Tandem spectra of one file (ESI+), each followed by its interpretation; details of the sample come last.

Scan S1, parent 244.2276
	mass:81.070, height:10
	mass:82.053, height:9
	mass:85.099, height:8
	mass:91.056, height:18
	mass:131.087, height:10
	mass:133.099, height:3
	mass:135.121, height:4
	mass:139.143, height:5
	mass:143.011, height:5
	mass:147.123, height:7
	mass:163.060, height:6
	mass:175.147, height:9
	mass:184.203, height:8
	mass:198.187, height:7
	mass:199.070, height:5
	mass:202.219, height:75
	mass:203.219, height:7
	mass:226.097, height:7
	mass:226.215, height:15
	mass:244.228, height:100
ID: Ion formula probably C14H30NO2+. RT 227 s.

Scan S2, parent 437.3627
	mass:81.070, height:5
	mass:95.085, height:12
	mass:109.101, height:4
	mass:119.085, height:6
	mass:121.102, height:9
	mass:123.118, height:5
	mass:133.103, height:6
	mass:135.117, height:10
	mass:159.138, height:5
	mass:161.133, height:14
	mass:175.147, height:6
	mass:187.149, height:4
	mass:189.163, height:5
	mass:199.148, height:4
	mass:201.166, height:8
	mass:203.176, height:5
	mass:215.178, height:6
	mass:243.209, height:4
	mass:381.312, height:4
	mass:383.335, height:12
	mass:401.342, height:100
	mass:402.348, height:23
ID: Tentatively CC(CCCC(CO)CO)C1CCC2C3C(O)CC4CC(O)CCC4(C)C3CCC12C or a related isomer (C27H48O4, [M+H]+). RT 229 s.
Candidates for C27H48O4 [M+H]+, with the chance of each: CC(CCCC(CO)CO)C1CCC2C3C(O)CC4CC(O)CCC4(C)C3CCC12C (0.26) | other (0.74)
Peaks: 81.070 C6H9+ | 95.085 C7H11+ | 109.101 C8H13+ | 119.085 C9H11+ | 121.102 C9H13+ | 123.118 C9H15+ | 135.117 C10H15+ | 159.138 C9H19O2+ | 161.133 C12H17+ | 175.147 C13H19+ | 187.149 C14H19+ | 189.163 C14H21+ | 199.148 C15H19+ | 215.178 C16H23+ | 401.342 C27H45O2+

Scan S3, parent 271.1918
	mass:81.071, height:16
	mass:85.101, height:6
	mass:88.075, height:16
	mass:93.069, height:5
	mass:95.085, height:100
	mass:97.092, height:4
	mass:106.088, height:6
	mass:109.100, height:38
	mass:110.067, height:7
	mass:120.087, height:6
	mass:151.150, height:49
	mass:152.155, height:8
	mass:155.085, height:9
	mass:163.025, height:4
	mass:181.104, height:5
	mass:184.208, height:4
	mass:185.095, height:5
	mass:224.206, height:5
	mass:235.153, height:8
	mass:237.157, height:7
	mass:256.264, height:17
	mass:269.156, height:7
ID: Likely formula C15H26O4 ([M+H]+, ion C15H27O4+). RT 232 s.
Candidates for C15H26O4 [M+H]+, with the chance of each: [(Z)-2-acetyloxyundec-5-enyl] acetate, CCCCCC=CCCC(COC(C)=O)OC(C)=O (0.08) | CC(=O)OCCC1C(C)(C)CCCC1(C)OC(C)=O (0.04) | CCCCCC=CCC(CCOC(C)=O)OC(C)=O (in silico) (0.03) | other (0.85)
Peaks: 81.071 C6H9+ | 85.101 C6H13+ | 93.069 C7H9+ | 95.085 C7H11+ | 109.100 C8H13+ | 151.150 C11H19+ | 155.085 C12H11+

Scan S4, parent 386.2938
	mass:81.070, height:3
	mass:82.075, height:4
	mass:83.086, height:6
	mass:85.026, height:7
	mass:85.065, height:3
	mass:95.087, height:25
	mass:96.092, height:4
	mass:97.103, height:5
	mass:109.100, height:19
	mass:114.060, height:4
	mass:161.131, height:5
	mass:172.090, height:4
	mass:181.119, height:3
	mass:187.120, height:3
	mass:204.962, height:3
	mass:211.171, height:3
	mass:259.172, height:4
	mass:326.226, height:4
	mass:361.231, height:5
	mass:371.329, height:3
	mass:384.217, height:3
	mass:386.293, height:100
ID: By mass alone: 83.086 C6H11+, 81.070 C6H9+. No confident formula. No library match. RT 233 s.

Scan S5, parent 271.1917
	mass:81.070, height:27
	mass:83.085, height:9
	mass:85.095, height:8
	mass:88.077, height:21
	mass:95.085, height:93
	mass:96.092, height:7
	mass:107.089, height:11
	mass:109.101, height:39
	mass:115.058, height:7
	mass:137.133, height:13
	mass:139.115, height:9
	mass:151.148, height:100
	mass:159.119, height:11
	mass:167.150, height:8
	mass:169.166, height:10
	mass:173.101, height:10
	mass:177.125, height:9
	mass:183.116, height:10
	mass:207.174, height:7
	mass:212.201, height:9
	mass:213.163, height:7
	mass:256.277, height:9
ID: Likely formula C15H26O4 ([M+H]+, ion C15H27O4+). RT 233 s.
Candidates for C15H26O4 [M+H]+, with the chance of each: [(Z)-2-acetyloxyundec-5-enyl] acetate, CCCCCC=CCCC(COC(C)=O)OC(C)=O (0.08) | CC(=O)OCCC1C(C)(C)CCCC1(C)OC(C)=O (0.04) | CCCCCC=CCC(CCOC(C)=O)OC(C)=O (in silico) (0.03) | other (0.85)
Peaks: 81.070 C6H9+ | 83.085 C6H11+ | 95.085 C7H11+ | 109.101 C8H13+ | 137.133 C10H17+ | 151.148 C11H19+ | 183.116 C14H15+ | 207.174 C14H23O+

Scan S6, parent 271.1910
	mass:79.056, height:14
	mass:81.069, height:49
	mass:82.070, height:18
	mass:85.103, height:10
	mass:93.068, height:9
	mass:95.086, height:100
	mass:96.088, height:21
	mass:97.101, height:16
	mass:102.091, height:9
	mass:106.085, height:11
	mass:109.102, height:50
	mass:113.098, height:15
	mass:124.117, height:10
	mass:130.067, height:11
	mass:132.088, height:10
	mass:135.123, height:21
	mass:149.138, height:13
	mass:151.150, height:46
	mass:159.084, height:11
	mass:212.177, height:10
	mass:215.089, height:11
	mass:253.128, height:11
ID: Likely formula C15H26O4 ([M+H]+, ion C15H27O4+). RT 234 s.
Peaks: 81.069 C6H9+ | 95.086 C7H11+ | 97.101 C7H13+ | 109.102 C8H13+

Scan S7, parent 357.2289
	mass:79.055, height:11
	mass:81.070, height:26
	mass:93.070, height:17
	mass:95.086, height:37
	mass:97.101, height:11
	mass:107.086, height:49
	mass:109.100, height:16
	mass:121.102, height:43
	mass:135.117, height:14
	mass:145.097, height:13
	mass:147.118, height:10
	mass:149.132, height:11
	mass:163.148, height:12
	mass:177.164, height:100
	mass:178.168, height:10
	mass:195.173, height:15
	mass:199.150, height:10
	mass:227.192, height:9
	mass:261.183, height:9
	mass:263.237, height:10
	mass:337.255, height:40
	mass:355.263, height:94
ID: Likely formula C19H32O6 ([M+H]+, ion C19H33O6+). A better scan would help confirm this. RT 236 s.
Peaks: 79.055 C6H7+ | 81.070 C6H9+ | 93.070 C7H9+ | 95.086 C7H11+ | 97.101 C7H13+ | 107.086 C8H11+ | 109.100 C8H13+ | 121.102 C9H13+ | 135.117 C10H15+ | 147.118 C11H15+ | 149.132 C11H17+ | 163.148 C12H19+ | 177.164 C13H21+

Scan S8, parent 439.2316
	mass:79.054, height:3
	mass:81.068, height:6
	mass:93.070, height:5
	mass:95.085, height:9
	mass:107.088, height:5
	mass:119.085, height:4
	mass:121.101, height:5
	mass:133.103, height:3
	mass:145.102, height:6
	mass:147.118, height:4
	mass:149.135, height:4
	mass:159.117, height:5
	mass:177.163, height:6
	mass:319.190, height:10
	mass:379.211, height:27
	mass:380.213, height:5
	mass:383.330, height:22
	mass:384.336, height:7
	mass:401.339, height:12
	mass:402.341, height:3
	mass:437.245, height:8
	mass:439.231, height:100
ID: Likely formula C21H36O8 ([M+Na]+, ion C21H36NaO8+). A better scan would help confirm this. RT 236 s.
Peaks: 79.054 C6H7+ | 93.070 C7H9+ | 95.085 C7H11+ | 119.085 C9H11+ | 121.101 C9H13+ | 145.102 C11H13+ | 147.118 C11H15+ | 159.117 C12H15+ | 177.163 C13H21+ | 439.231 C21H36NaO8+ precursor

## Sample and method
Species: Homo sapiens
MS platform: maXis
Preparation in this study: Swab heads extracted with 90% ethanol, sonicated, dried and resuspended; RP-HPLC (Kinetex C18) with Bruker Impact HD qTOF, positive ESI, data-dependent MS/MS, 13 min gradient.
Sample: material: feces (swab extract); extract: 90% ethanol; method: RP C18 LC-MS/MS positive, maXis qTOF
Study: AMG 500 antibiotics 09222016
